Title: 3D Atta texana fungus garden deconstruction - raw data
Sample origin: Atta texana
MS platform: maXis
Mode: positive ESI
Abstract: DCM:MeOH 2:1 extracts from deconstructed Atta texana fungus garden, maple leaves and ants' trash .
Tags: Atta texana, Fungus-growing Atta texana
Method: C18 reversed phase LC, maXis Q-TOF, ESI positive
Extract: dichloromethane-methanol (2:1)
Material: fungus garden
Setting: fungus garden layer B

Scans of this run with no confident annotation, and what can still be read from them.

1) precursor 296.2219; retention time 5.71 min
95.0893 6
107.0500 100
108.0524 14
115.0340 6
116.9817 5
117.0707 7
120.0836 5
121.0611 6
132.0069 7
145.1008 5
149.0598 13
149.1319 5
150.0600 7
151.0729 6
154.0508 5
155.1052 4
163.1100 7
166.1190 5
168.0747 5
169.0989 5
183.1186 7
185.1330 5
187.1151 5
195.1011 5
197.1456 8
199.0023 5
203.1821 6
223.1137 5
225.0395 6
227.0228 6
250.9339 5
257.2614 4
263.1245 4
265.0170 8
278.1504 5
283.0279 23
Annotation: Best ion formula, uncertain: C17H30NO3+. Estimated probability 0.80.
Annotated peaks: 195.1011 = C11H15O3+ | 185.1330 = C14H17+ | 149.1319 = C11H17+ | 149.0598 = C9H9O2+ | 145.1008 = C11H13+ | 117.0707 = C9H9+ | 107.0500 = C7H7O+

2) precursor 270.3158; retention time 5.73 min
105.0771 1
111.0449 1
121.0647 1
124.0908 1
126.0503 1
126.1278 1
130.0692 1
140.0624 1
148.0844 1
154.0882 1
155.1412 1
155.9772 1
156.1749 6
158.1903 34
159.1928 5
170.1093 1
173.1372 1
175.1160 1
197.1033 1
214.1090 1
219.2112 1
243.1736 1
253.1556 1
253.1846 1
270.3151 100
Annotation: Ion formula C18H40N+; adduct and structure open. Likely class: Organonitrogen compounds. A better scan would help confirm this. Estimated probability 0.95.
Annotated peaks: 270.3151 = precursor | 158.1903 = C10H24N+ | 156.1749 = C10H22N+

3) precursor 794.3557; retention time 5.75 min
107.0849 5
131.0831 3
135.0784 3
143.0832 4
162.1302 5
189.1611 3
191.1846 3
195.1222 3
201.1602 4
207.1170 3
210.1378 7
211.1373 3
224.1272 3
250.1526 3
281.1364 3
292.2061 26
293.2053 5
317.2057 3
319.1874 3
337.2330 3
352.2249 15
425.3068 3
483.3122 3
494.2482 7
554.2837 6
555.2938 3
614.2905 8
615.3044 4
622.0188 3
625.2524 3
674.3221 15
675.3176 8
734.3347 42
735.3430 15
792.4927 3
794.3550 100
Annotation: Precursor loses C2H4O2 to 734.3347, C6H12O6 to 614.2905. Small ions: 107.0849 C8H11+. No confident formula. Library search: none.

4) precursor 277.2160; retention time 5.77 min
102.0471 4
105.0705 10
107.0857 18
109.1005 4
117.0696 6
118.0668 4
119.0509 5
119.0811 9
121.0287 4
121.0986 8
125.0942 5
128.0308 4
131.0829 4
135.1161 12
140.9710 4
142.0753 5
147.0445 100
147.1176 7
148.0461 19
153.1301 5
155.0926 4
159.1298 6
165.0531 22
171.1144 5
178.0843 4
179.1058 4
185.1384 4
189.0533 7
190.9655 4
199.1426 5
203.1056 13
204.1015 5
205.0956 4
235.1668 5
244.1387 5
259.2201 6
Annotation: Best ion formula, uncertain: C18H29O2+.

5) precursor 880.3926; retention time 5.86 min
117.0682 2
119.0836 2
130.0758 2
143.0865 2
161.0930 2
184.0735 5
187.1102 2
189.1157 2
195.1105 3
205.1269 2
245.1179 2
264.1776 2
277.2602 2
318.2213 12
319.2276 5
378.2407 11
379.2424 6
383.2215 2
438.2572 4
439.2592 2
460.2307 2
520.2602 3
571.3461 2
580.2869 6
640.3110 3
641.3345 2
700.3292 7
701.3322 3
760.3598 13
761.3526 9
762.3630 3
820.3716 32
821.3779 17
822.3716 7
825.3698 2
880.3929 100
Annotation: Precursor loses C2H4O2 to 820.3716, C6H12O6 to 700.3292. No confident formula. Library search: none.

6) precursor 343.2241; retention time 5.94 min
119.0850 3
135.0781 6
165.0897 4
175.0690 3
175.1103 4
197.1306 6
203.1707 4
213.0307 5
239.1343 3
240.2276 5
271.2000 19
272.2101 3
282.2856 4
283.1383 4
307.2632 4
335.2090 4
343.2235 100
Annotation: Best ion formula, uncertain: C20H32NaO3+.

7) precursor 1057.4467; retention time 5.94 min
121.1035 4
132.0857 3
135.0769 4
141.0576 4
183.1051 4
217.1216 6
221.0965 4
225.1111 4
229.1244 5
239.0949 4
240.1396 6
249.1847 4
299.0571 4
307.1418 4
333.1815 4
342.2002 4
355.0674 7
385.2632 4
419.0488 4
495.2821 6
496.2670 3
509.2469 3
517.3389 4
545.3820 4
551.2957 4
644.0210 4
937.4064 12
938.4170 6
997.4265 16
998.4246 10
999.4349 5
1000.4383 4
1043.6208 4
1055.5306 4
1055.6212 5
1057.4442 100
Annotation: Best ion formula, uncertain: C48H74NaO24+. A better scan would help confirm this. Estimated probability 0.90.
Annotated peaks: 1057.4442 = precursor | 999.4349 = C46H72NaO22+ (loss of C2H2O2) | 938.4170 = C46H66O20+• | 517.3389 = C27H49O9+ | 496.2670 = C26H40O9+• | 495.2821 = C23H43O11+ | 355.0674 = C15H15O10+ | 333.1815 = C21H26NaO2+ | 299.0571 = C7H16NaO11+ | 249.1847 = C16H25O2+ | 225.1111 = C12H17O4+ | 221.0965 = C16H13O+ | 217.1216 = C14H17O2+ | 135.0769 = C7H12NaO+

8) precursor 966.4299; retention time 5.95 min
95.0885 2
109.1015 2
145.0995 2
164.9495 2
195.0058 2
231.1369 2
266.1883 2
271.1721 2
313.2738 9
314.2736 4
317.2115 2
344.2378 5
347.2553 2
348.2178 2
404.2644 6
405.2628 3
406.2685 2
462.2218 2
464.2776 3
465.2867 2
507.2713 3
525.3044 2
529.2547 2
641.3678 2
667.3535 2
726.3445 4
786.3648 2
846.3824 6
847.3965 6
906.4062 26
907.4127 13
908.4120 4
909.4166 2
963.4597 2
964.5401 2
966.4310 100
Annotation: Precursor loses C2H4O2 to 906.4062. Small ions: 109.1015 C8H13+. No confident formula. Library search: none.

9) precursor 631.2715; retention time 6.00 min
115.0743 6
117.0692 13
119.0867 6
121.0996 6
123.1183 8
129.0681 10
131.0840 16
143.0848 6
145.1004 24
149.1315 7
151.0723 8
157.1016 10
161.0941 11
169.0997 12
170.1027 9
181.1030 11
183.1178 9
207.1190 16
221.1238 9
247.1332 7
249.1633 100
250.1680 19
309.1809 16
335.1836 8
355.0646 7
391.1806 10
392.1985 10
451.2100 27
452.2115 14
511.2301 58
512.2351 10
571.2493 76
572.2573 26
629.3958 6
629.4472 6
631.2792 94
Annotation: Precursor loses C2H4O2 to 571.2493, C6H12O6 to 451.2100. Small ions: 170.1027 C6H12N5O+, 157.1016 C12H13+, 145.1004 C11H13+, 143.0848 C11H11+, 117.0692 C9H9+. No confident formula. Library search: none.

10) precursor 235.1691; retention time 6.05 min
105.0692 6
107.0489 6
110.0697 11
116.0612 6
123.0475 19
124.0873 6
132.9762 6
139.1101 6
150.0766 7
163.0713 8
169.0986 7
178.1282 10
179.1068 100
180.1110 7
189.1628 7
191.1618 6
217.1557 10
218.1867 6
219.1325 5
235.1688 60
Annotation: Tentatively 3,5-Ditert-butyl-4-hydroxybenzaldehyde, CC(C)(C)c1cc(C=O)cc(C(C)(C)C)c1O (C15H22O2, [M+H]+). A better scan would help confirm this. Estimated probability 0.68.
Annotated peaks: 235.1688 = precursor | 189.1628 = C14H21+ (loss of CH2O2) | 179.1068 = C11H15O2+ (loss of C4H8) | 107.0489 = C7H7O+ | 105.0692 = C8H9+
Chance of each structure for C15H22O2 [M+H]+: 3,5-Ditert-butyl-4-hydroxybenzaldehyde, CC(C)(C)c1cc(C=O)cc(C(C)(C)C)c1O (0.68) | 3,5-Di-tert-butylsalicylaldehyde, CC(C)(C)c1cc(C=O)c(O)c(C(C)(C)C)c1 (0.17) | something else (0.15)

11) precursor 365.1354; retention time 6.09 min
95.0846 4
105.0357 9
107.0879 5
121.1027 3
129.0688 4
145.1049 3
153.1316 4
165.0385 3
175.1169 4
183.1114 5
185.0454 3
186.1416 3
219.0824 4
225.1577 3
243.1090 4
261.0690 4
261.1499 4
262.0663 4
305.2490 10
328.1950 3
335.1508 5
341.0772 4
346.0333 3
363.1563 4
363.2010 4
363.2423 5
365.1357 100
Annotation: Best ion formula, uncertain: C20H22NaO5+. A better scan would help confirm this.

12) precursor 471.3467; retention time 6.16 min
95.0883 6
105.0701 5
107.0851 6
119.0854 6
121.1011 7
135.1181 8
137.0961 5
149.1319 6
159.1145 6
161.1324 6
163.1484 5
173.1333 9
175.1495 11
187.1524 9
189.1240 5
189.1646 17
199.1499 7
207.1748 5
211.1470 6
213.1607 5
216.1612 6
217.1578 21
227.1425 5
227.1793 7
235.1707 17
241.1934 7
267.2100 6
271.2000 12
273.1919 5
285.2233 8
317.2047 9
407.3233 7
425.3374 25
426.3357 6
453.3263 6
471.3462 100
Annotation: Ion formula C30H47O4+; adduct and structure open. A better scan would help confirm this.

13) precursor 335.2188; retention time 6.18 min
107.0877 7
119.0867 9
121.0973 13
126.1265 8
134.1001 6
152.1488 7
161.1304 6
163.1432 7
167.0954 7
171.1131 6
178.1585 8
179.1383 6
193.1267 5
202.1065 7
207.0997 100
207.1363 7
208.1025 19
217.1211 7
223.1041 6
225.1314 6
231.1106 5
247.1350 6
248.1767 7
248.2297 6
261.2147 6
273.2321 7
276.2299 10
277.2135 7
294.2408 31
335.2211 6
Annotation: Best ion formula, uncertain: C18H32NaO4+. Estimated probability 0.59.
Annotated peaks: 335.2211 = precursor | 277.2135 = C16H30NaO2+ (loss of C2H2O2) | 207.1363 = C11H20NaO2+ | 207.0997 = C10H16NaO3+

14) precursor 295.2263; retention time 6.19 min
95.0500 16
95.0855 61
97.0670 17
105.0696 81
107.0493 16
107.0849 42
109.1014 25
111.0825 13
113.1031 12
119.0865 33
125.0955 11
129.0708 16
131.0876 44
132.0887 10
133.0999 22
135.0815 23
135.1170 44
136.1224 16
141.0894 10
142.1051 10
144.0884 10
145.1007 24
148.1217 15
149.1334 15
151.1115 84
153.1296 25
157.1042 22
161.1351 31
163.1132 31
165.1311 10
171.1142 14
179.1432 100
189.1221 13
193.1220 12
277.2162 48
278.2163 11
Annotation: Ion C18H31O3+, likely [M+H]+ of C18H30O3; structure open. Estimated probability 0.76.
Annotated peaks: 277.2162 = C18H29O2+ (loss of H2O) | 193.1220 = C12H17O2+ | 179.1432 = C12H19O+ | 151.1115 = C10H15O+ | 145.1007 = C11H13+ | 135.1170 = C10H15+ | 125.0955 = C8H13O+ | 109.1014 = C8H13+ | 107.0849 = C8H11+ | 107.0493 = C7H7O+ | 105.0696 = C8H9+ | 95.0855 = C7H11+ | 95.0500 = C6H7O+

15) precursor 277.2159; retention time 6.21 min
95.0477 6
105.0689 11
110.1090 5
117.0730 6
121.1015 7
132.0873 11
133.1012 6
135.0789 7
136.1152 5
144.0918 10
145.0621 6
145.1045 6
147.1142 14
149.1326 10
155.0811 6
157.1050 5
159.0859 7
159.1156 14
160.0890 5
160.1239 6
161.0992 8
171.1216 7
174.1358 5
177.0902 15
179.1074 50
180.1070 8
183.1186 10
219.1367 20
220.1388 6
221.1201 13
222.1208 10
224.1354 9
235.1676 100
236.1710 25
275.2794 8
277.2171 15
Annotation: Best ion formula, uncertain: C18H29O2+.
